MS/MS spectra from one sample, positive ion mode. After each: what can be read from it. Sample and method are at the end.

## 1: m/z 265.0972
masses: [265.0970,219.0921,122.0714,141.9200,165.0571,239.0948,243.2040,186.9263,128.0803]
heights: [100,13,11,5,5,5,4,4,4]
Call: Ion formula probably C16H13N2O2+. Retention time: 8.3 min.

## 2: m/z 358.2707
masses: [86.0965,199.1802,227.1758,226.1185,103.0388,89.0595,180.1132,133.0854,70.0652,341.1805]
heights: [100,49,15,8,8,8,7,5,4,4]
label: ["C5H12N+","C11H23N2O+ (loss of C7H13NO3)","C12H23N2O2+ (loss of C6H13NO2)",null,"C4H7O3+",null,"C9H14N3O+ (loss of C9H22O3)",null,null,null]
Call: Ion C18H36N3O4+, likely [M+H]+ of C18H35N3O4; structure open. (p = 0.96). Retention time: 8.3 min.
Ranked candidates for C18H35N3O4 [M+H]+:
15% Leu-leu-leu, CC(C)CC(N)C(=O)NC(CC(C)C)C(=O)NC(CC(C)C)C(=O)O
4% Ile-Ile-Ile, CCC(C)C(N)C(=O)NC(C(=O)NC(C(=O)O)C(C)CC)C(C)CC
81% something else

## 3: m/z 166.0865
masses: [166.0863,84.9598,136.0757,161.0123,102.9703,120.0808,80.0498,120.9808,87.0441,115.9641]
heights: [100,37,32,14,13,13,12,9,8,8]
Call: Ion formula probably C9H12NO2+. Retention time: 8.4 min.

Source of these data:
Listed for the study as a whole: Penicillium, Ampelomyces
MS platform: Q Exactive
Material: fungal mycelium culture extract
Time: 1 week
Method: Q Exactive, Scherzo column
Study: Fungal symbiont annotation validation
